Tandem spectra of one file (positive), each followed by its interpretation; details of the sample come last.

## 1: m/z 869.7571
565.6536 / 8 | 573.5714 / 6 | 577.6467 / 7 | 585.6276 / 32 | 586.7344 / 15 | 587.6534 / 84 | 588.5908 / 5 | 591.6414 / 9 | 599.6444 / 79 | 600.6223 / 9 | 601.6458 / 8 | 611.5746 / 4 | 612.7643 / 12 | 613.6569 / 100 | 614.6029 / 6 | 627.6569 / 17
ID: The ion is C54H102NaO6+. This scan alone may not settle the call. It comes off at 28.5 min.

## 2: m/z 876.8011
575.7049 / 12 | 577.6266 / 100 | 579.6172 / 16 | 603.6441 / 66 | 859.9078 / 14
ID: Best ion formula, uncertain: C55H106NO6+. It comes off at 28.2 min.

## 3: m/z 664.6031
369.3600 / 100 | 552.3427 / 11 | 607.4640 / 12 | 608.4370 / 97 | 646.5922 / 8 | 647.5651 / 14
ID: Best ion formula, uncertain: C45H78NO2+. It comes off at 28.0 min.

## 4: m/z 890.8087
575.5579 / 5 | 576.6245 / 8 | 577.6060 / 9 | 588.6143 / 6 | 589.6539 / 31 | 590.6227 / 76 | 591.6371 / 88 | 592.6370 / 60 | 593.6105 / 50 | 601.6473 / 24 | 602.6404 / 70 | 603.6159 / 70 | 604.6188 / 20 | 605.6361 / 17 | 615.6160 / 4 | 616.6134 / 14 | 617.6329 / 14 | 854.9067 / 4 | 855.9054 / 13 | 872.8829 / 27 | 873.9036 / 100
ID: Best ion formula, uncertain: C56H106NO6+. The selected precursor is its M+2 isotope peak. It comes off at 28.0 min.

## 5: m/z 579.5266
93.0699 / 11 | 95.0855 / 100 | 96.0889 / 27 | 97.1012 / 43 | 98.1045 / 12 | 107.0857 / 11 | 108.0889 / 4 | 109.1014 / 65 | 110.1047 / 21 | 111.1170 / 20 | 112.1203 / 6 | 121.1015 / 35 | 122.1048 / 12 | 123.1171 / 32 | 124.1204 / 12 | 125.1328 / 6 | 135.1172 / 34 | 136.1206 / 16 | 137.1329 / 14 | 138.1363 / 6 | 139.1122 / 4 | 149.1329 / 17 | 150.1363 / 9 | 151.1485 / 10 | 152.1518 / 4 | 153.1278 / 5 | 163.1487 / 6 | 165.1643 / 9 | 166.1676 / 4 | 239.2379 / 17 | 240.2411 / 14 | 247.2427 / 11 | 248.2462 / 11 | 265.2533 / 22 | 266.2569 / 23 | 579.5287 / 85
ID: Low-mass fragments fit 109.1014 C8H13+, 97.1012 C7H13+, 95.0855 C7H11+. Formula: undetermined. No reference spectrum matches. It comes off at 28.2 min.

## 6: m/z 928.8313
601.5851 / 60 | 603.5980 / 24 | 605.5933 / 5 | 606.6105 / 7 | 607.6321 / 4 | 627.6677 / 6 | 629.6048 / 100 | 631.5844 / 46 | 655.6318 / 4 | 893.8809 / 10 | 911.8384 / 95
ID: The ion is C59H110NO6+. This scan alone may not settle the call. It comes off at 28.2 min.

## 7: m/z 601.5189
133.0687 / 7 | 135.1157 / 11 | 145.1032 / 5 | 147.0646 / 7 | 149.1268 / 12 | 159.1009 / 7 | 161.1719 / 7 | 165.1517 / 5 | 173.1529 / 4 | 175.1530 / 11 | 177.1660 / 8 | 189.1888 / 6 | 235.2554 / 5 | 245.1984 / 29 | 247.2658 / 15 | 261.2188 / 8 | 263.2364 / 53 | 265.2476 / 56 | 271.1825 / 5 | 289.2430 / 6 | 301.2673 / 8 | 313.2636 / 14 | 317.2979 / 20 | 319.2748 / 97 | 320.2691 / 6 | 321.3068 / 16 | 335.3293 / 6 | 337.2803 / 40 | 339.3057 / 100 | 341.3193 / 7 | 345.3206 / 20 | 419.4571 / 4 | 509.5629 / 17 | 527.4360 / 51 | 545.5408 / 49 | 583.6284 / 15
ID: Best ion formula, uncertain: C39H69O4+. It comes off at 27.9 min.

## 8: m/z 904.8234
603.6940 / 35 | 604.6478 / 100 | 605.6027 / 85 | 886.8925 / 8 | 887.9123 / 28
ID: Best ion formula, uncertain: C57H108NO6+. The selected precursor is its M+2 isotope peak. It comes off at 28.2 min.

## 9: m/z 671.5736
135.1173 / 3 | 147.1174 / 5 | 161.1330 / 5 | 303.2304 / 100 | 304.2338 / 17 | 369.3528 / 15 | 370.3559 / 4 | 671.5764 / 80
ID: Peaks explained: 369.3528 C27H45+, 303.2304 C18H32NaO2+, 161.1330 C12H17+, 147.1174 C11H15+. Tentatively the lipid CE 18:2 (C45H76O2, [M+Na]+). It comes off at 28.5 min.

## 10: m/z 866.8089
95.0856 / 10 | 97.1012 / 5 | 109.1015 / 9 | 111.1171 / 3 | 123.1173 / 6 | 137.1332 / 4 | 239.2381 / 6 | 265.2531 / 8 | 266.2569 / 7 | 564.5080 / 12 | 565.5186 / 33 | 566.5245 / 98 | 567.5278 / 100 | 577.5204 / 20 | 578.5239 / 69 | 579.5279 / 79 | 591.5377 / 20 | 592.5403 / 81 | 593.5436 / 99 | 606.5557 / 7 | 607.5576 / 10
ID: Best ion formula, uncertain: C54H106NO6+. The selected precursor is its M+2 isotope peak. It comes off at 28.4 min.

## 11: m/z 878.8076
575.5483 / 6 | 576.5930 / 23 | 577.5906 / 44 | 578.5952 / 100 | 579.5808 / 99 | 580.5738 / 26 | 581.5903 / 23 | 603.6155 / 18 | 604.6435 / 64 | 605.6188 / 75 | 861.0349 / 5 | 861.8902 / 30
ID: Best ion formula, uncertain: C55H106NO6+. The selected precursor is its M+2 isotope peak. It comes off at 28.3 min.

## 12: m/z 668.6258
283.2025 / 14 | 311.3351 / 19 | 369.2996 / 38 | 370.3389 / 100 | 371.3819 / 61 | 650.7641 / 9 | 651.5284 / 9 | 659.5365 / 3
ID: Best ion formula, uncertain: C45H80NO2+. The selected precursor is its M+2 isotope peak. It comes off at 28.5 min.

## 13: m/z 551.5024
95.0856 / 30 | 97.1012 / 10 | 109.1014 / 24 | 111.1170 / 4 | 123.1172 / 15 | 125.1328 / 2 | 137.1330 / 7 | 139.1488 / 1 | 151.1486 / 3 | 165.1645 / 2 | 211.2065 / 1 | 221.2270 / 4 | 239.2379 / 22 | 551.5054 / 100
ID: The ion is C35H67O4+. It comes off at 28.2 min.

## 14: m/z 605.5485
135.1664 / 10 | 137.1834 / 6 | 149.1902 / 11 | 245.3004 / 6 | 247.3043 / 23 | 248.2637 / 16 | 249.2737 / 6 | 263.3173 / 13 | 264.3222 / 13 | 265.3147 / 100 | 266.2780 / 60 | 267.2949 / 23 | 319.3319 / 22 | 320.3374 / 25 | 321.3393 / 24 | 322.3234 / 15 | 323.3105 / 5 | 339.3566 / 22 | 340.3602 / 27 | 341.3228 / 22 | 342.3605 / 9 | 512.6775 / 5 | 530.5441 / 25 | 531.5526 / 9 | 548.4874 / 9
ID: The ion is C39H73O4+. This scan alone may not settle the call. It comes off at 28.3 min.

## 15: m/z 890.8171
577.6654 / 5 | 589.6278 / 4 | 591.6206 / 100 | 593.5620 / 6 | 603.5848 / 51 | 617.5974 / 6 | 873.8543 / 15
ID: The ion is C56H108NO6+. This scan alone may not settle the call. It comes off at 28.4 min.

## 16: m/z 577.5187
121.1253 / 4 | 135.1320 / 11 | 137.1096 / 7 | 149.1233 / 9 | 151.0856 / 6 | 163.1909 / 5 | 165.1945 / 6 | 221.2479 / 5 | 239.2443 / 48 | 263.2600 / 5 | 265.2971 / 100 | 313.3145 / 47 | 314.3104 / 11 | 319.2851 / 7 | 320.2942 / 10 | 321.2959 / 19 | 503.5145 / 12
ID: The ion is C37H69O4+. This scan alone may not settle the call. It comes off at 27.9 min.

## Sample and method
Organism or sample type: Homo sapiens
MS platform: LTQ Velos ETD
Sample metadata: clinical group: reference population, no known metabolic disease; material: blood plasma; method: LC-MS/MS lipidomics positive mode
Dataset: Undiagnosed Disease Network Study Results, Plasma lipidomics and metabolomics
